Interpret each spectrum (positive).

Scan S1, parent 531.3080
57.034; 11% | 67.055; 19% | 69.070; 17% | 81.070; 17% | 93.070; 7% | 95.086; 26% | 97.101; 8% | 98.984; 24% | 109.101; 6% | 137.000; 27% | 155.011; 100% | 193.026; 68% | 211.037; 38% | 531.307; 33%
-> Tentative formulas, best first: C27H48O8P+ 0.71; C32H44NaO5+ 0.10. If right, neutral C27H47O8P, [M+H]+. If C27H48O8P+: peaks explained: 211.037 C6H12O6P+, 193.026 C6H10O5P+, 155.011 C3H8O5P+, 137.000 C3H6O4P+, 109.101 C8H13+, 98.984 H4O4P+, 97.101 C7H13+, 95.086 C7H11+, 93.070 C7H9+, 81.070 C6H9+, 69.070 C5H9+, 67.055 C5H7+, 57.034 C3H5O+. Elutes at 451 s.

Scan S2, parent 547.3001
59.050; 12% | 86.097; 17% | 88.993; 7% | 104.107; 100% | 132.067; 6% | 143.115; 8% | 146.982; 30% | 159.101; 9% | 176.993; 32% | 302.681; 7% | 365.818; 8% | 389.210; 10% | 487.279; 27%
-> Precursor loses C2H4O2 to 487.279. Fragments with one fitting formula: 104.107 C5H14NO+, 86.097 C5H12N+, 59.050 C3H7O+. Often a marker: 104.107 (choline), 86.097 (leucine or isoleucine immonium); isomers are possible. Elutes at 447 s.

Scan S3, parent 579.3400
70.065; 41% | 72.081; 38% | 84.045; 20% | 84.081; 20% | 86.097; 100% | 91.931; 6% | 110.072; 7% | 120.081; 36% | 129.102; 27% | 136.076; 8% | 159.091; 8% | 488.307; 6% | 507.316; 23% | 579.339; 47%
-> Fragments with one fitting formula: 159.091 C10H11N2+, 136.076 C8H10NO+, 129.102 C6H13N2O+, 120.081 C8H10N+, 110.072 C5H8N3+, 86.097 C5H12N+, 84.081 C5H10N+, 84.045 C4H6NO+, 72.081 C4H10N+, 70.065 C4H8N+. Often a marker: 120.081 (phenylalanine immonium), 86.097 (leucine or isoleucine immonium), 84.081 (lysine or pipecolate immonium); isomers are possible. Elutes at 251 s.

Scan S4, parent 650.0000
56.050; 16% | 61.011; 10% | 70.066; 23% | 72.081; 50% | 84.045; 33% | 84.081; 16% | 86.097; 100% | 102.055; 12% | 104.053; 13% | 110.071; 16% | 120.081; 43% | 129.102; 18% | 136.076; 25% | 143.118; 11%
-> Fragments with one fitting formula: 143.118 C7H15N2O+, 136.076 C8H10NO+, 129.102 C6H13N2O+, 120.081 C8H10N+, 110.071 C5H8N3+, 102.055 C4H8NO2+, 86.097 C5H12N+, 84.081 C5H10N+, 84.045 C4H6NO+, 72.081 C4H10N+, 70.066 C4H8N+, 56.050 C3H6N+. Often a marker: 136.076 (tyrosine immonium), 120.081 (phenylalanine immonium), 110.071 (histidine immonium); isomers are possible. Elutes at 311 s.

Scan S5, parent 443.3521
69.070; 7% = C5H9+ | 81.070; 21% = C6H9+ | 95.086; 8% = C7H11+ | 109.101; 10% = C8H13+ | 123.044; 76% = C7H7O2+ | 135.117; 8% = C10H15+ | 136.077; 23% | 149.096; 11% = C10H13O+ | 165.054; 11% = C9H9O3+ | 165.091; 100% = C10H13O2+ | 177.092; 6% | 182.082; 19% | 191.106; 9% = C12H15O2+ | 198.184; 6%
-> Ion formula probably C29H47O3+. Estimated probability 0.59. Elutes at 424 s.
Structure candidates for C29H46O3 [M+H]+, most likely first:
- CC(C)=CCCC(C)=CCCC(C)=CCCC(C)(O)CCc1c(C)c(C)c(O)c(O)c1C (10%)
- CC(C)=CCCC(C)=CCCC(C)=CCCC(C)(O)CCc1c(C)c(O)c(C)c(C)c1O (10%)
- CC(C)=CCCC(C)=CCCC(C)=CCCC(C)(O)CCc1c(C)c(C)c(C)c(O)c1O (10%)
- CCC(C)=CCCC(C)=CCCC(C)=CCC(C)(O)CCc1c(C)c(O)c(C)c(C)c1O (4%)
- none of these (66%)

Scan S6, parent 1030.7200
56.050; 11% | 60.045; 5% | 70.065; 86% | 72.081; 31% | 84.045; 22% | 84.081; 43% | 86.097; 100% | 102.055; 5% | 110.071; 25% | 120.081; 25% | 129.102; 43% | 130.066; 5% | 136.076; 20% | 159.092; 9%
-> Fragments with one fitting formula: 159.092 C10H11N2+, 136.076 C8H10NO+, 130.066 C9H8N+, 129.102 C6H13N2O+, 120.081 C8H10N+, 110.071 C5H8N3+, 102.055 C4H8NO2+, 86.097 C5H12N+, 84.081 C5H10N+, 84.045 C4H6NO+, 72.081 C4H10N+, 70.065 C4H8N+, 60.045 C2H6NO+, 56.050 C3H6N+. Often a marker: 136.076 (tyrosine immonium), 120.081 (phenylalanine immonium), 110.071 (histidine immonium); isomers are possible. Elutes at 269 s.

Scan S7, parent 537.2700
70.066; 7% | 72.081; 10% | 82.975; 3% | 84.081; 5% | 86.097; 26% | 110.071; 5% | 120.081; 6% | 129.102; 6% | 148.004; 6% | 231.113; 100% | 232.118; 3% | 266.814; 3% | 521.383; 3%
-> Tentative formulas, best first: C29H37N4O6+ 0.10. Fragments with one fitting formula: 129.102 C6H13N2O+, 120.081 C8H10N+, 86.097 C5H12N+, 72.081 C4H10N+, 70.066 C4H8N+. Often a marker: 86.097 (leucine or isoleucine immonium); isomers are possible. Elutes at 260 s.

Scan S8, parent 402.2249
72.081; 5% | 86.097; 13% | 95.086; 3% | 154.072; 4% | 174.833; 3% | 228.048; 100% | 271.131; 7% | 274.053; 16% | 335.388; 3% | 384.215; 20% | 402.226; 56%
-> Precursor loses H2O to 384.215. Fragments with one fitting formula: 86.097 C5H12N+, 72.081 C4H10N+. Elutes at 247 s.

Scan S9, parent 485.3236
52.073; 5% | 85.040; 6% | 97.921; 6% | 187.037; 100% = C9H8NaO3+ | 242.808; 5% | 321.276; 98% = C19H38NaO2+ | 322.278; 7% | 396.195; 7% | 485.324; 67% = precursor
-> Ion formula probably C28H46NaO5+. Estimated probability 0.63. Elutes at 451 s.

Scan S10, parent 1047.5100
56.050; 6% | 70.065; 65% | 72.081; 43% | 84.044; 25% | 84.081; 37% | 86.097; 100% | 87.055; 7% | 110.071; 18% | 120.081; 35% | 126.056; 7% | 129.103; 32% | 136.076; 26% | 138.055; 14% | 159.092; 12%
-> Fragments with one fitting formula: 159.092 C10H11N2+, 138.055 C7H8NO2+, 136.076 C8H10NO+, 129.103 C6H13N2O+, 126.056 C6H8NO2+, 120.081 C8H10N+, 110.071 C5H8N3+, 87.055 C3H7N2O+, 86.097 C5H12N+, 84.081 C5H10N+, 84.044 C4H6NO+, 72.081 C4H10N+, 70.065 C4H8N+, 56.050 C3H6N+. Often a marker: 136.076 (tyrosine immonium), 120.081 (phenylalanine immonium), 110.071 (histidine immonium); isomers are possible. Elutes at 291 s.

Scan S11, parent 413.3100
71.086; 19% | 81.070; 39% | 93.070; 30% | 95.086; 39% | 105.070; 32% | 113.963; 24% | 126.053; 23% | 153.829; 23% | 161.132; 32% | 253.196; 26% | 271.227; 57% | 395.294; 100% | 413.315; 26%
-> Fragments with one fitting formula: 161.132 C12H17+, 105.070 C8H9+, 95.086 C7H11+, 93.070 C7H9+, 81.070 C6H9+, 71.086 C5H11+. Elutes at 319 s.

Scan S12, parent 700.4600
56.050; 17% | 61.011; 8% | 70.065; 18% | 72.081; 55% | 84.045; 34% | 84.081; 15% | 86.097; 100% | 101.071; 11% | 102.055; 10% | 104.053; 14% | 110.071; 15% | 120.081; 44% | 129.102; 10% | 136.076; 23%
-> Fragments with one fitting formula: 136.076 C8H10NO+, 129.102 C6H13N2O+, 120.081 C8H10N+, 110.071 C5H8N3+, 102.055 C4H8NO2+, 101.071 C4H9N2O+, 86.097 C5H12N+, 84.081 C5H10N+, 84.045 C4H6NO+, 72.081 C4H10N+, 70.065 C4H8N+, 56.050 C3H6N+. Often a marker: 136.076 (tyrosine immonium), 120.081 (phenylalanine immonium), 86.097 (leucine or isoleucine immonium); isomers are possible. Elutes at 308 s.

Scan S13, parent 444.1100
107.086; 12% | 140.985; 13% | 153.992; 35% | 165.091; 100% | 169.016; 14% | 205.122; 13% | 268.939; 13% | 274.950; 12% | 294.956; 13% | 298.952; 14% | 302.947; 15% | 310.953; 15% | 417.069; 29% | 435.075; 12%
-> Fragments with one fitting formula: 107.086 C8H11+. Elutes at 499 s.

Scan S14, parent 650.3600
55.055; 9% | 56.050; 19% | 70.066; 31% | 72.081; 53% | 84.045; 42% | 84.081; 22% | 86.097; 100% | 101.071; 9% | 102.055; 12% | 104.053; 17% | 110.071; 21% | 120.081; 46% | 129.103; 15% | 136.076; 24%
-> Fragments with one fitting formula: 136.076 C8H10NO+, 129.103 C6H13N2O+, 120.081 C8H10N+, 110.071 C5H8N3+, 102.055 C4H8NO2+, 101.071 C4H9N2O+, 86.097 C5H12N+, 84.081 C5H10N+, 84.045 C4H6NO+, 72.081 C4H10N+, 70.066 C4H8N+, 56.050 C3H6N+, 55.055 C4H7+. Often a marker: 136.076 (tyrosine immonium), 120.081 (phenylalanine immonium), 110.071 (histidine immonium); isomers are possible. Elutes at 301 s.

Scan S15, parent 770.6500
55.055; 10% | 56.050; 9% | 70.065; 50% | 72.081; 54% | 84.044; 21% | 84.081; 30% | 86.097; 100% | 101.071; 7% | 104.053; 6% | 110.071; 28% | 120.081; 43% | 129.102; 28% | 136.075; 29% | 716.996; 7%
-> Fragments with one fitting formula: 129.102 C6H13N2O+, 120.081 C8H10N+, 110.071 C5H8N3+, 101.071 C4H9N2O+, 86.097 C5H12N+, 84.081 C5H10N+, 84.044 C4H6NO+, 72.081 C4H10N+, 70.065 C4H8N+, 56.050 C3H6N+, 55.055 C4H7+. Often a marker: 120.081 (phenylalanine immonium), 110.071 (histidine immonium), 86.097 (leucine or isoleucine immonium); isomers are possible. Elutes at 332 s.

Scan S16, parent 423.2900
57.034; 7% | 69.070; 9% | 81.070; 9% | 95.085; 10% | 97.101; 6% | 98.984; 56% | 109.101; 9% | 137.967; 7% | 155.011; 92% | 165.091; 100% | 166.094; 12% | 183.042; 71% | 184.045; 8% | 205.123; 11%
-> Fragments with one fitting formula: 109.101 C8H13+, 97.101 C7H13+, 95.085 C7H11+, 81.070 C6H9+, 69.070 C5H9+, 57.034 C3H5O+. Elutes at 480 s.

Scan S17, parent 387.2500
52.045; 5% | 72.082; 6% | 95.086; 9% = C7H11+ | 97.065; 29% = C6H9O+ | 105.070; 100% = C8H9+ | 109.065; 30% = C7H9O+ | 145.101; 9% = C11H13+ | 149.097; 6% = C10H13O+ | 159.117; 9% = C12H15+ | 312.808; 6% | 323.237; 49% = C23H31O+ (CH2O2 + H2O lost) | 351.233; 21% = C24H31O2+ (2 H2O lost) | 369.242; 38% = C24H33O3+ (H2O lost) | 369.345; 6%
-> Ion formula probably C24H35O4+. Estimated probability 0.80. Elutes at 303 s.

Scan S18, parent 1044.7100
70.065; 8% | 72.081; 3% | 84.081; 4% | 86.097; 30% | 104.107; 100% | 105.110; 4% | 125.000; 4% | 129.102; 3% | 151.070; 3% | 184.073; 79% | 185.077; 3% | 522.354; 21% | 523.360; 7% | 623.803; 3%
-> Composition C52H105N2O14P2+; not identified further. What was isolated is the M+1 isotope of that ion. Estimated probability 0.94. Elutes at 384 s.

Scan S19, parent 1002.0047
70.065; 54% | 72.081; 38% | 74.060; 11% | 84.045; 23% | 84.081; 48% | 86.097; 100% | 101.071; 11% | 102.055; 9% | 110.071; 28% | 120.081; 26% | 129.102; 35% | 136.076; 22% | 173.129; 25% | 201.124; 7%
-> Fragments with one fitting formula: 173.129 C8H17N2O2+, 136.076 C8H10NO+, 129.102 C6H13N2O+, 120.081 C8H10N+, 110.071 C5H8N3+, 102.055 C4H8NO2+, 101.071 C4H9N2O+, 86.097 C5H12N+, 84.081 C5H10N+, 84.045 C4H6NO+, 74.060 C3H8NO+, 72.081 C4H10N+, 70.065 C4H8N+. Often a marker: 136.076 (tyrosine immonium), 120.081 (phenylalanine immonium), 110.071 (histidine immonium); isomers are possible. Elutes at 251 s.

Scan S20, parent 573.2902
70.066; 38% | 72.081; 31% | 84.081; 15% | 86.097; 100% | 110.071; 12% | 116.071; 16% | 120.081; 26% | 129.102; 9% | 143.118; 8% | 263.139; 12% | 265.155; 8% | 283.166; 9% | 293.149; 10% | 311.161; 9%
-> Fragments with one fitting formula: 143.118 C7H15N2O+, 129.102 C6H13N2O+, 120.081 C8H10N+, 116.071 C5H10NO2+, 110.071 C5H8N3+, 86.097 C5H12N+, 84.081 C5H10N+, 72.081 C4H10N+, 70.066 C4H8N+. Often a marker: 120.081 (phenylalanine immonium), 86.097 (leucine or isoleucine immonium), 70.066 (proline immonium); isomers are possible. Elutes at 238 s.

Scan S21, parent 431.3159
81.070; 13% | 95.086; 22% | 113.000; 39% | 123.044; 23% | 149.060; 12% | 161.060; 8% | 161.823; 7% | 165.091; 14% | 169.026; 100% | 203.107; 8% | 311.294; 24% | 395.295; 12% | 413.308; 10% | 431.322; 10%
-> Precursor loses 2 H2O to 395.295. Fragments with one fitting formula: 123.044 C7H7O2+, 95.086 C7H11+, 81.070 C6H9+. Elutes at 428 s.

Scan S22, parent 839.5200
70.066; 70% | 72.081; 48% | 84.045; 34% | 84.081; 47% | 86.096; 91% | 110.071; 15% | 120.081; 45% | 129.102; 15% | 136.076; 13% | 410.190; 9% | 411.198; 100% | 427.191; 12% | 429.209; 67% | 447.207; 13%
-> Fragments with one fitting formula: 136.076 C8H10NO+, 129.102 C6H13N2O+, 120.081 C8H10N+, 110.071 C5H8N3+, 86.096 C5H12N+, 84.081 C5H10N+, 84.045 C4H6NO+, 72.081 C4H10N+, 70.066 C4H8N+. Often a marker: 120.081 (phenylalanine immonium), 86.096 (leucine or isoleucine immonium), 84.081 (lysine or pipecolate immonium); isomers are possible. Elutes at 345 s.

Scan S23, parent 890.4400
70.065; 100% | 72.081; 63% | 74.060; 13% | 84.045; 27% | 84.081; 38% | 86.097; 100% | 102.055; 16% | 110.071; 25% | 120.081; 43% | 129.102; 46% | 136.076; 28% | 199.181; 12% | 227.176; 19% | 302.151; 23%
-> Fragments with one fitting formula: 136.076 C8H10NO+, 129.102 C6H13N2O+, 120.081 C8H10N+, 110.071 C5H8N3+, 102.055 C4H8NO2+, 86.097 C5H12N+, 84.081 C5H10N+, 84.045 C4H6NO+, 74.060 C3H8NO+, 72.081 C4H10N+, 70.065 C4H8N+. Often a marker: 136.076 (tyrosine immonium), 120.081 (phenylalanine immonium), 110.071 (histidine immonium); isomers are possible. Elutes at 242 s.

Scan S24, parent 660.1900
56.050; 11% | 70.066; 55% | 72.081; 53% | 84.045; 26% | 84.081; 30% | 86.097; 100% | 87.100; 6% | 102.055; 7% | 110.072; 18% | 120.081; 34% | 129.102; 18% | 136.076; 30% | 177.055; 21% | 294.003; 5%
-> Fragments with one fitting formula: 136.076 C8H10NO+, 129.102 C6H13N2O+, 120.081 C8H10N+, 110.072 C5H8N3+, 102.055 C4H8NO2+, 86.097 C5H12N+, 84.081 C5H10N+, 84.045 C4H6NO+, 72.081 C4H10N+, 70.066 C4H8N+, 56.050 C3H6N+. Often a marker: 136.076 (tyrosine immonium), 120.081 (phenylalanine immonium), 110.072 (histidine immonium); isomers are possible. Elutes at 275 s.

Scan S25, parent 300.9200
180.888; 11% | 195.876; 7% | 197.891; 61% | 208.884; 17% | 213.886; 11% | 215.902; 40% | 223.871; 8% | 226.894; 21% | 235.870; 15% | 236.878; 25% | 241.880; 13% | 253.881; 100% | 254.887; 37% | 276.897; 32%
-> Reads as inorganic or metal-containing ion. Estimated probability 0.80. Elutes at 729 s.

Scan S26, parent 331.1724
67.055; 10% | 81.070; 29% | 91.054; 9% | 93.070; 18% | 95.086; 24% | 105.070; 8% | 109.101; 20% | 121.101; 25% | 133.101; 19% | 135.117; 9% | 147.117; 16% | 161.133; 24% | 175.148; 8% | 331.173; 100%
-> Tentative formulas, best first: C20H27O2S+ 0.88; C14H28NaO7+ 0.10. If C20H27O2S+: peaks explained: 175.148 C13H19+, 161.133 C12H17+, 147.117 C11H15+, 135.117 C10H15+, 133.101 C10H13+, 121.101 C9H13+, 109.101 C8H13+, 105.070 C8H9+, 95.086 C7H11+, 93.070 C7H9+, 91.054 C7H7+, 81.070 C6H9+, 67.055 C5H7+. Elutes at 473 s.

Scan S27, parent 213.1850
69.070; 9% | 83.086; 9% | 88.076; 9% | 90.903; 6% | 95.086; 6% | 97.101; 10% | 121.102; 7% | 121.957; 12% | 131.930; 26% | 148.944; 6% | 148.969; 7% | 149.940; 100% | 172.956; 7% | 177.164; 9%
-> Reads as inorganic or metal-containing ion. Estimated probability 0.80. Elutes at 419 s.

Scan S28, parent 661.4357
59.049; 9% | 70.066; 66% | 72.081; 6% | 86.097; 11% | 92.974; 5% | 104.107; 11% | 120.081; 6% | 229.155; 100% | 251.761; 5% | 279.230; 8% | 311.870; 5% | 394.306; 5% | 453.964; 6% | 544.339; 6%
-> Fragments with one fitting formula: 120.081 C8H10N+, 104.107 C5H14NO+, 86.097 C5H12N+, 72.081 C4H10N+, 70.066 C4H8N+, 59.049 C3H7O+. Often a marker: 70.066 (proline immonium); isomers are possible. Elutes at 388 s.

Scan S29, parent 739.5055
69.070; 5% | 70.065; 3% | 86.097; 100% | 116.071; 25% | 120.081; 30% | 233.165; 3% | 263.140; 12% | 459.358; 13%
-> Fragments with one fitting formula: 120.081 C8H10N+, 116.071 C5H10NO2+, 86.097 C5H12N+, 69.070 C5H9+. Often a marker: 120.081 (phenylalanine immonium), 86.097 (leucine or isoleucine immonium); isomers are possible. Elutes at 454 s.

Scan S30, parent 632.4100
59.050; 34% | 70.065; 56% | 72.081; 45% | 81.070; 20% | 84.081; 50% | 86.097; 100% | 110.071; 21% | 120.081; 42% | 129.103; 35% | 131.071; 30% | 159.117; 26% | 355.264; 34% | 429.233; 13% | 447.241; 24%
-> Fragments with one fitting formula: 159.117 C12H15+, 131.071 C6H11O3+, 129.103 C6H13N2O+, 120.081 C8H10N+, 110.071 C5H8N3+, 86.097 C5H12N+, 84.081 C5H10N+, 81.070 C6H9+, 72.081 C4H10N+, 70.065 C4H8N+, 59.050 C3H7O+. Often a marker: 120.081 (phenylalanine immonium), 110.071 (histidine immonium), 86.097 (leucine or isoleucine immonium); isomers are possible. Elutes at 270 s.

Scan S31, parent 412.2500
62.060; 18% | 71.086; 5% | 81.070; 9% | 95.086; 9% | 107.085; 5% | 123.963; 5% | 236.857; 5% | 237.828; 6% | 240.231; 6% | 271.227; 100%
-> Tentative formulas, best first: C22H38NO4S+ 0.12. Fragments with one fitting formula: 95.086 C7H11+, 81.070 C6H9+, 62.060 C2H8NO+. Elutes at 315 s.

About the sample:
Source: Mus musculus
Instrument: Q Exactive
Preparation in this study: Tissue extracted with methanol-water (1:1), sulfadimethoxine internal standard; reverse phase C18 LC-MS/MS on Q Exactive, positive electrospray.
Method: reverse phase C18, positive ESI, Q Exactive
Extract: methanol-water (1:1)
Material: caecum
Dataset: ABX 3D Mouse Plates 1-16
Tags: 3DMouse
Accession: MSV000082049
